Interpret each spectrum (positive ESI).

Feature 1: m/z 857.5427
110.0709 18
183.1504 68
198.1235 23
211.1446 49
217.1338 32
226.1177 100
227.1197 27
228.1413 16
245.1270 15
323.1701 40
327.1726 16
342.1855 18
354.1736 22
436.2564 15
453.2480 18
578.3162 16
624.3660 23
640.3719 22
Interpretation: Small ions: 110.0709 C5H8N3+. Possible markers: 110.0709 (histidine immonium). It comes off at 5.0 min.

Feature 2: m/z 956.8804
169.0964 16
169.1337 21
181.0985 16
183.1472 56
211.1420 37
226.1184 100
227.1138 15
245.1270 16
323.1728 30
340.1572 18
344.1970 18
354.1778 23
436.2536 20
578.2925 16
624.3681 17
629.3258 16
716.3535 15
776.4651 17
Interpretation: Small ions: 169.1337 C9H17N2O+. It comes off at 5.0 min.

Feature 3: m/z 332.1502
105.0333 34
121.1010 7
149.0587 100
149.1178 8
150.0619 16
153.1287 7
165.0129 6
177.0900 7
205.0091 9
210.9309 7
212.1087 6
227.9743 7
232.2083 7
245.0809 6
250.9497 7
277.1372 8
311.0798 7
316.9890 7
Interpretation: Tentative composition C18H22NO5+. It comes off at 5.4 min.
Possible structures for C18H18O5 [M+NH4]+ (probability): Diethylene glycol dibenzoate, O=C(OCCOCCOC(=O)c1ccccc1)c1ccccc1, p=0.24; something else, p=0.76
Peak formulas, by exact mass: 245.0809: C14H13O4+ loss of C4H9NO; 177.0900: C11H13O2+; 149.0587: C9H9O2+; 121.1010: C9H13+; 105.0333: C7H5O+

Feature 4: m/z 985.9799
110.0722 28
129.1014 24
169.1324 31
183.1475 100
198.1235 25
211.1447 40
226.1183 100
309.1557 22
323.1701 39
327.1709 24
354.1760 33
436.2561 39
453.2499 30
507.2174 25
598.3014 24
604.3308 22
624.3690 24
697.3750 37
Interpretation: Unknown. It comes off at 5.0 min.

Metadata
Sample origin: Homo sapiens
Instrument: maXis
Method: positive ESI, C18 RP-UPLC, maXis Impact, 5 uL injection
Material: breast milk
Extract: methanol-water (4:1)
Clinical group: healthy
Repository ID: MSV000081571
